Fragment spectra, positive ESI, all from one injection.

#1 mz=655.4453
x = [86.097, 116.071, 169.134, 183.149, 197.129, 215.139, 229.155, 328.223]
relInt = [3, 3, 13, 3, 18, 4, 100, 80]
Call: The ion at 328.223 would be the monomer if this is a proton-bound dimer. Formula candidates: C35H64N2O7P+, score 0.36. Elutes at 1.9 min.

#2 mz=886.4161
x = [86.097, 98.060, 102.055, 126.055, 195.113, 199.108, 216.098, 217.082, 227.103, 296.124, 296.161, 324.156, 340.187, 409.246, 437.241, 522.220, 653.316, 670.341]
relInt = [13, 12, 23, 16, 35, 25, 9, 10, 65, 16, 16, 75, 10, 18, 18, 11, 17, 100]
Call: By mass alone: 102.055 C4H8NO2+, 86.097 C5H12N+. Elutes at 1.9 min.

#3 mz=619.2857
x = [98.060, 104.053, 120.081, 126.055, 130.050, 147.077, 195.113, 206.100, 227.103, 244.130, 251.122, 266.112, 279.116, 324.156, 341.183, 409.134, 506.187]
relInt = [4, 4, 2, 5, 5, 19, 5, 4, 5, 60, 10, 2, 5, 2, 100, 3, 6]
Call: By mass alone: 147.077 C5H11N2O3+, 130.050 C5H8NO3+, 126.055 C6H8NO2+. Elutes at 2.0 min.

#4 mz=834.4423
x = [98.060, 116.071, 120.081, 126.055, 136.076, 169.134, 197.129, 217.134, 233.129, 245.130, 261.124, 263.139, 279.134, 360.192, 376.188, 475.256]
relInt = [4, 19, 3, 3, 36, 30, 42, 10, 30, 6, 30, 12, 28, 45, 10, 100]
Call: By mass alone: 136.076 C8H10NO+, 116.071 C5H10NO2+. Commonly read as 136.076 (tyrosine immonium), though other structures fit. Elutes at 2.1 min.

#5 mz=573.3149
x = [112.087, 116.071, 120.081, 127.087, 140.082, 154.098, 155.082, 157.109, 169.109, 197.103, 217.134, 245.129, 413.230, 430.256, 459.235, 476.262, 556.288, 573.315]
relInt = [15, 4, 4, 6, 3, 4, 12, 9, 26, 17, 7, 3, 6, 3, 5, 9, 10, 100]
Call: [M+H]+ of C27H40N8O6; a weak lead is NC(N)=NCCCC(N)C(=O)NCC(=O)N1CCCC1C(=O)NC(Cc1ccccc1)C(=O)N1CCCC1C(=O)O or something close to it. Class: Polypeptides. Estimated probability 0.52. Elutes at 2.1 min.
Assigned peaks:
112.087: C5H10N3+
116.071: C5H10NO2+
120.081: C8H10N+
127.087: C6H11N2O+
140.082: C6H10N3O+
154.098: C7H12N3O+
155.082: C7H11N2O2+
157.109: C6H13N4O+
169.109: C7H13N4O+
197.103: C8H13N4O2+
217.134: C13H17N2O+
245.129: C14H17N2O2+
413.230: C21H29N6O3+ loss of C6H12N2O3
430.256: C21H32N7O3+ loss of C6H9NO3
459.235: C22H31N6O5+ loss of C5H10N2O
476.262: C22H34N7O5+ loss of C5H7NO
556.288: C27H38N7O6+ loss of NH3
573.315: C27H41N8O6+ precursor
Structure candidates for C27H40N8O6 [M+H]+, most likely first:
NC(N)=NCCCC(N)C(=O)NCC(=O)N1CCCC1C(=O)NC(Cc1ccccc1)C(=O)N1CCCC1C(=O)O 14%
other 86%

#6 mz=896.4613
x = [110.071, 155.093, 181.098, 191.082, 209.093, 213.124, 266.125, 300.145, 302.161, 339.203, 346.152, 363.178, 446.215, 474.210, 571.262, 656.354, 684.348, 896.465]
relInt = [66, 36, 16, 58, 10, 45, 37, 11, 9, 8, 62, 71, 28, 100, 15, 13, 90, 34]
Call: By mass alone: 155.093 C6H11N4O+. Elutes at 2.1 min.

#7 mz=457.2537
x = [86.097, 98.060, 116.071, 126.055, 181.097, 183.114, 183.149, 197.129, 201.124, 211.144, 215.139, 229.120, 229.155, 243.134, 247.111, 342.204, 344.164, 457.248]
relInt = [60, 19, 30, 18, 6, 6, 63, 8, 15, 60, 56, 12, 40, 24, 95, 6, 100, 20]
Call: By mass alone: 126.055 C6H8NO2+, 116.071 C5H10NO2+, 98.060 C5H8NO+, 86.097 C5H12N+. Commonly read as 86.097 (leucine or isoleucine immonium), though other structures fit. Elutes at 2.1 min.

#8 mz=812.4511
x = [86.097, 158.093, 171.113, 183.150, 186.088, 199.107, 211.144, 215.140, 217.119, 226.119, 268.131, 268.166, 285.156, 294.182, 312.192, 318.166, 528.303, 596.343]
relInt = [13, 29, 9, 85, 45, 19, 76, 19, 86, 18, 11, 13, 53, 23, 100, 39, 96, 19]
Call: Likely formula C36H61N9O12 ([M+H]+, ion C36H62N9O12+). Class: Polypeptides. Estimated probability 0.83. Elutes at 2.1 min.
Assigned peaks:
86.097: C5H12N+
158.093: C6H12N3O2+
171.113: C8H15N2O2+
183.150: C10H19N2O+
186.088: C7H12N3O3+
199.107: C9H15N2O3+
211.144: C11H19N2O2+
215.140: C10H19N2O3+
217.119: C9H17N2O4+
226.119: C10H16N3O3+
268.166: C13H22N3O3+
294.182: C15H24N3O3+

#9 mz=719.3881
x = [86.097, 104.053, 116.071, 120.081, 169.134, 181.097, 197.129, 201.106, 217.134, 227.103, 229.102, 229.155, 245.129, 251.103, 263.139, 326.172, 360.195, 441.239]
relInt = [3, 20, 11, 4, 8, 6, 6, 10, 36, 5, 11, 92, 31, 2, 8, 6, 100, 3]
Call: The ion at 360.195 would be the monomer if this is a proton-bound dimer. By mass alone: 169.134 C9H17N2O+, 116.071 C5H10NO2+. Elutes at 2.1 min.

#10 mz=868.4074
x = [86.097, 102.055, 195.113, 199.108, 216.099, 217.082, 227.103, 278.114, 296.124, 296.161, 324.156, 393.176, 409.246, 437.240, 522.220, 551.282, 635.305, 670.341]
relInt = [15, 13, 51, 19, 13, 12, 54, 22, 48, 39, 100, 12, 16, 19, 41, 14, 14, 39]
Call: Likely formula C37H57N9O15 ([M+H]+, ion C37H58N9O15+). Estimated probability 0.81. Elutes at 2.2 min.
Assigned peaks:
86.097: C5H12N+
102.055: C4H8NO2+
195.113: C10H15N2O2+
199.108: C9H15N2O3+
217.082: C8H13N2O5+

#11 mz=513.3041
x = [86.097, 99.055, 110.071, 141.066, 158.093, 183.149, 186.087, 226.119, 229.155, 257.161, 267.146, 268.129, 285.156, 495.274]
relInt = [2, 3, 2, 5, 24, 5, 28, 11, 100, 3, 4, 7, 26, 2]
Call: Ion formula probably C23H41N6O7+. Class: Polypeptides. This scan alone may not settle the call. Estimated probability 0.85. Elutes at 2.2 min.
Assigned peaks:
141.066: C6H9N2O2+
158.093: C6H12N3O2+
183.149: C10H19N2O+
186.087: C7H12N3O3+
226.119: C10H16N3O3+
229.155: C11H21N2O3+
268.129: C12H18N3O4+
285.156: C12H21N4O4+

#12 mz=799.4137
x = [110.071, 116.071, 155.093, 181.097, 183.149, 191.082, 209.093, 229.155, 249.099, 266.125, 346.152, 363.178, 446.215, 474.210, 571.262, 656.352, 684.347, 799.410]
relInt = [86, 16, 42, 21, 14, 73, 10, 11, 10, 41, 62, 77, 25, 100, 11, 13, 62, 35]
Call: By mass alone: 155.093 C6H11N4O+, 116.071 C5H10NO2+, 110.071 C5H8N3+. Commonly read as 110.071 (histidine immonium), though other structures fit. Elutes at 2.2 min.

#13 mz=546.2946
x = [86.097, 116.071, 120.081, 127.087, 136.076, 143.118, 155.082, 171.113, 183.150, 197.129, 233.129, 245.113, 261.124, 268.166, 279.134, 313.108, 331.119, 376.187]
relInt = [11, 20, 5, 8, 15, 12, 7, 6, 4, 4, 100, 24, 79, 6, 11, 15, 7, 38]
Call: [M+H]+ of C27H39N5O7; a weak lead is CC(N)C(=O)NC(C(=O)N1CCCC1C(=O)NC(Cc1ccc(O)cc1)C(=O)N1CCCC1C(=O)O)C(C)C or something close to it. Class: Polypeptides. Estimated probability 0.60. Elutes at 2.2 min.
Assigned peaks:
86.097: C5H12N+
116.071: C5H10NO2+
120.081: C8H10N+
127.087: C6H11N2O+
136.076: C8H10NO+
143.118: C7H15N2O+
155.082: C7H11N2O2+
171.113: C8H15N2O2+
183.150: C10H19N2O+
197.129: C10H17N2O2+
233.129: C13H17N2O2+
245.113: C10H17N2O5+
261.124: C14H17N2O3+
268.166: C13H22N3O3+
279.134: C14H19N2O4+
313.108: C18H17O5+
331.119: C18H19O6+
376.187: C19H26N3O5+ loss of C8H14N2O2
Structure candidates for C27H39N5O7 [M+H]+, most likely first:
CC(N)C(=O)NC(C(=O)N1CCCC1C(=O)NC(Cc1ccc(O)cc1)C(=O)N1CCCC1C(=O)O)C(C)C 60%
other 40%

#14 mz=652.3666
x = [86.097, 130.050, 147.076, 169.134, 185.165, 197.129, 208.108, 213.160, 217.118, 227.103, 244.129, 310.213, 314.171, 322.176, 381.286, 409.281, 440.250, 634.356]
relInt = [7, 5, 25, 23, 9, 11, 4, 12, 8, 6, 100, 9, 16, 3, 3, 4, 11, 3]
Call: Likely formula C30H49N7O9 ([M+H]+, ion C30H50N7O9+). Estimated probability 0.90. Elutes at 2.2 min.
Assigned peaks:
86.097: C5H12N+
130.050: C5H8NO3+
147.076: C5H11N2O3+
169.134: C9H17N2O+
185.165: C10H21N2O+
197.129: C10H17N2O2+
208.108: C10H14N3O2+
213.160: C11H21N2O2+
217.118: C9H17N2O4+
227.103: C10H15N2O4+
244.129: C10H18N3O4+
310.213: C16H28N3O3+
440.250: C20H34N5O6+

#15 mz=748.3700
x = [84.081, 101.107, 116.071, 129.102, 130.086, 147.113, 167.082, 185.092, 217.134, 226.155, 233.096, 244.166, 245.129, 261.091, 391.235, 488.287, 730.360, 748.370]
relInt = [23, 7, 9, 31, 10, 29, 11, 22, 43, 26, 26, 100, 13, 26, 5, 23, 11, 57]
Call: [M+H]+ of C35H53N7O9S; probably CSCCC(NC(=O)C(N)CCC(=O)O)C(=O)N1CCCC1C(=O)NC(Cc1ccccc1)C(=O)N1CCCC1C(=O)NC(CCCCN)C(=O)O or a near isomer. Class: Polypeptides. Estimated probability 0.78. Elutes at 2.2 min.
Assigned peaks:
84.081: C5H10N+
101.107: C5H13N2+
116.071: C5H10NO2+
129.102: C6H13N2O+
130.086: C6H12NO2+
147.113: C6H15N2O2+
167.082: C8H11N2O2+
185.092: C8H13N2O3+
217.134: C13H17N2O+
226.155: C11H20N3O2+
244.166: C11H22N3O3+
245.129: C14H17N2O2+
730.360: C35H52N7O8S+ loss of H2O
748.370: C35H54N7O9S+ precursor
Structure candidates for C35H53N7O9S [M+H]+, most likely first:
CSCCC(NC(=O)C(N)CCC(=O)O)C(=O)N1CCCC1C(=O)NC(Cc1ccccc1)C(=O)N1CCCC1C(=O)NC(CCCCN)C(=O)O 78%
other 22%

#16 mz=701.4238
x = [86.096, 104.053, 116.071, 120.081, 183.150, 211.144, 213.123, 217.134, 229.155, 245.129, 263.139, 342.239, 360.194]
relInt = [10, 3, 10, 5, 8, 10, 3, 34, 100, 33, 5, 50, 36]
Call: By mass alone: 116.071 C5H10NO2+, 86.096 C5H12N+. Formula candidates: C35H61N2O12+, score 0.12. Elutes at 2.2 min.

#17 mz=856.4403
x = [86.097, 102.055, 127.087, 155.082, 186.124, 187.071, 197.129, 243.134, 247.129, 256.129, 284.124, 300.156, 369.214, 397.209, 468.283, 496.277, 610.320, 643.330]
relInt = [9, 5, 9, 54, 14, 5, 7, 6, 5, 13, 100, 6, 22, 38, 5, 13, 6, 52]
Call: Likely formula C37H61N9O14 ([M+H]+, ion C37H62N9O14+). Estimated probability 0.81. Elutes at 2.2 min.
Assigned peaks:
86.097: C5H12N+
102.055: C4H8NO2+
127.087: C6H11N2O+
155.082: C7H11N2O2+
186.124: C8H16N3O2+
187.071: C7H11N2O4+
197.129: C10H17N2O2+
243.134: C11H19N2O4+
247.129: C10H19N2O5+

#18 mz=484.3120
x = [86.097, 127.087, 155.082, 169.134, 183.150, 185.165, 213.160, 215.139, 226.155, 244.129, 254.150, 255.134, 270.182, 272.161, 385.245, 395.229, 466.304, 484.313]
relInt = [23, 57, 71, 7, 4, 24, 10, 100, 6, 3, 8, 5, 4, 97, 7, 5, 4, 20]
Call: [M+H]+ of C23H41N5O6; a weak lead is CC(C)CC(NC(=O)C(N)C(C)C)C(=O)NCC(=O)N1CCCC1C(=O)NC(C(=O)O)C(C)C or something close to it. Estimated probability 0.51. Elutes at 2.2 min.
Assigned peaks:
86.097: C5H12N+
127.087: C6H11N2O+
155.082: C7H11N2O2+
169.134: C9H17N2O+
185.165: C10H21N2O+
213.160: C11H21N2O2+
215.139: C10H19N2O3+
226.155: C11H20N3O2+
254.150: C12H20N3O3+
255.134: C12H19N2O4+
272.161: C12H22N3O4+
385.245: C18H33N4O5+ loss of C5H9NO
395.229: C19H31N4O5+ loss of C4H11NO
484.313: C23H42N5O6+ precursor
Structure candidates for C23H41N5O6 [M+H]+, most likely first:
CC(C)CC(NC(=O)C(N)C(C)C)C(=O)NCC(=O)N1CCCC1C(=O)NC(C(=O)O)C(C)C 20%
CCC(C)C(NC(=O)C(N)C(C)C)C(=O)NCC(=O)N1CCCC1C(=O)NC(C(=O)O)C(C)C (in silico) 4%
CCC(C)C(N)C(=O)NC(C(=O)NCC(=O)N1CCCC1C(=O)NC(C(=O)O)C(C)C)C(C)C (in silico) 3%
other 73%

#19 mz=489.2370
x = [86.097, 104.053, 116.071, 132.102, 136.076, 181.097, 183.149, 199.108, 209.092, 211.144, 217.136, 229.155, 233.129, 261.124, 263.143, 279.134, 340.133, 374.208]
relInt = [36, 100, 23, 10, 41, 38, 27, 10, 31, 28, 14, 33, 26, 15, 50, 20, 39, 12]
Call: Likely formula C21H36N4O7S ([M+H]+, ion C21H37N4O7S+). Estimated probability 0.77. Elutes at 2.3 min.
Assigned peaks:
86.097: C5H12N+
104.053: C4H10NS+
116.071: C5H10NO2+
132.102: C6H14NO2+
136.076: C8H10NO+
181.097: C9H13N2O2+
183.149: C10H19N2O+
199.108: C9H15N2O3+
209.092: C10H13N2O3+
211.144: C11H19N2O2+
217.136: C10H21N2OS+
229.155: C11H21N2O3+
233.129: C13H17N2O2+
261.124: C14H17N2O3+
279.134: C14H19N2O4+
340.133: C15H22N3O4S+ loss of C6H15NO3
374.208: C20H28N3O4+ loss of CH9NO3S

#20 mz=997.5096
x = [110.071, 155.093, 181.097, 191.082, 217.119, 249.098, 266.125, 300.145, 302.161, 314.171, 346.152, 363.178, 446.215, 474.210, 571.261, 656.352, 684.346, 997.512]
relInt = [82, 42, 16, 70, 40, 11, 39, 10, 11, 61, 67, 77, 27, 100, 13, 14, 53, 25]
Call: Ion formula probably C46H69N12O13+. Estimated probability 0.57. Elutes at 2.3 min.
Assigned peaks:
110.071: C5H8N3+
155.093: C6H11N4O+
181.097: C9H13N2O2+
191.082: C10H11N2O2+
217.119: C9H17N2O4+
266.125: C11H16N5O3+
997.512: C46H69N12O13+ precursor

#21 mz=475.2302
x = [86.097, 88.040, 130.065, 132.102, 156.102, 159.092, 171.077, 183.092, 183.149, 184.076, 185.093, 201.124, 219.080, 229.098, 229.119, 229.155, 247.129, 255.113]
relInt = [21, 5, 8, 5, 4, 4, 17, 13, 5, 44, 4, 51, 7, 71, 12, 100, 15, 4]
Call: By mass alone: 171.077 C7H11N2O3+, 130.065 C9H8N+, 88.040 C3H6NO2+, 86.097 C5H12N+. Formula candidates: C21H35N2O10+, score 0.37; C22H39N2O5S2+, score 0.10. Elutes at 2.4 min.

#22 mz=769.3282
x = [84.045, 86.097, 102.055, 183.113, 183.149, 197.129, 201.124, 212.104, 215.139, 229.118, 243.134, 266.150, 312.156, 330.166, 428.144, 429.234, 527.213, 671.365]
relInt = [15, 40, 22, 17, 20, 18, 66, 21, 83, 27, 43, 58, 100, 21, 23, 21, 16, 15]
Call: By mass alone: 102.055 C4H8NO2+, 86.097 C5H12N+, 84.045 C4H6NO+. Commonly read as 86.097 (leucine or isoleucine immonium), though other structures fit. Elutes at 2.4 min.

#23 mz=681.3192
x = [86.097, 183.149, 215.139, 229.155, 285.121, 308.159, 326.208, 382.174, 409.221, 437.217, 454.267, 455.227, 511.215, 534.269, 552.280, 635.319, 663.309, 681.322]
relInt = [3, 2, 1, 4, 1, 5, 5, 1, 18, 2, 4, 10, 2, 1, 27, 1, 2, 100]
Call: [M+Na]+ of C32H46N6O9; a weak lead is CC(NC(=O)C(N)C(C)C)C(=O)N1CCCC1C(=O)NC(Cc1ccccc1)C(=O)N1CCCC1C(=O)NC(CCC(=O)O)C(=O)O or something close to it. Estimated probability 0.51. Elutes at 2.4 min.
Assigned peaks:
86.097: C5H12N+
183.149: C10H19N2O+
215.139: C10H19N2O3+
229.155: C11H21N2O3+
308.159: C13H23N3NaO4+
552.280: C27H39N5NaO6+ loss of C5H7NO3
635.319: C31H44N6NaO7+ loss of CH2O2
663.309: C32H44N6NaO8+ loss of H2O
681.322: C32H46N6NaO9+ precursor
Structure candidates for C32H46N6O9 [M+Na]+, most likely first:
CC(NC(=O)C(N)C(C)C)C(=O)N1CCCC1C(=O)NC(Cc1ccccc1)C(=O)N1CCCC1C(=O)NC(CCC(=O)O)C(=O)O 35%
other 65%

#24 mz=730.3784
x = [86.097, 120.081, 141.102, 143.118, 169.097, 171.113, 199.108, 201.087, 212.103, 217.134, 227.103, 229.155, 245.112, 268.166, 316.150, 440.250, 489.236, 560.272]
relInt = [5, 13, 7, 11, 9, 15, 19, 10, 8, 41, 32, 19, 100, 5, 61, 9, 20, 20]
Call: Likely formula C35H51N7O10 ([M+H]+, ion C35H52N7O10+). Estimated probability 0.75. Elutes at 2.4 min.
Assigned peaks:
86.097: C5H12N+
120.081: C8H10N+
141.102: C7H13N2O+
143.118: C7H15N2O+
169.097: C8H13N2O2+
171.113: C8H15N2O2+
199.108: C9H15N2O3+
201.087: C8H13N2O4+
212.103: C9H14N3O3+
217.134: C13H17N2O+
227.103: C10H15N2O4+
229.155: C11H21N2O3+
245.112: C8H15N5O4+•
268.166: C13H22N3O3+
316.150: C13H22N3O6+
489.236: C24H33N4O7+
560.272: C27H38N5O8+ loss of C8H14N2O2

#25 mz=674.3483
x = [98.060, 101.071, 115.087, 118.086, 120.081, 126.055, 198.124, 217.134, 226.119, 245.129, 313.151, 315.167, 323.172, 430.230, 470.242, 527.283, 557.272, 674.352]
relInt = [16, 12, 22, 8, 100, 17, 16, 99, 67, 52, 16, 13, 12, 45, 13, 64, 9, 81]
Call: [M+H]+ of C32H47N7O9; probably CC(C)C(NC(=O)C(CO)NC(=O)C(CCC(N)=O)NC(=O)C1CCCN1C(=O)C1CCCN1C(=O)C(N)Cc1ccccc1)C(=O)O or a near isomer. Estimated probability 0.75. Elutes at 2.5 min.
Assigned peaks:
98.060: C5H8NO+
101.071: C4H9N2O+
115.087: C5H11N2O+
118.086: C5H12NO2+
120.081: C8H10N+
126.055: C6H8NO2+
198.124: C9H16N3O2+
217.134: C13H17N2O+
226.119: C10H16N3O3+
245.129: C14H17N2O2+
430.230: C18H32N5O7+
527.283: C23H39N6O8+ loss of C9H9NO
557.272: C27H37N6O7+ loss of C5H11NO2
674.352: C32H48N7O9+ precursor
Structure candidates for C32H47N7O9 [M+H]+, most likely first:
CC(C)C(NC(=O)C(CO)NC(=O)C(CCC(N)=O)NC(=O)C1CCCN1C(=O)C1CCCN1C(=O)C(N)Cc1ccccc1)C(=O)O 75%
other 25%

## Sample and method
Organism or sample type: Bacillus subtilis
MS platform: Q Exactive
Dataset: Bacillus-Fungus interaction IV
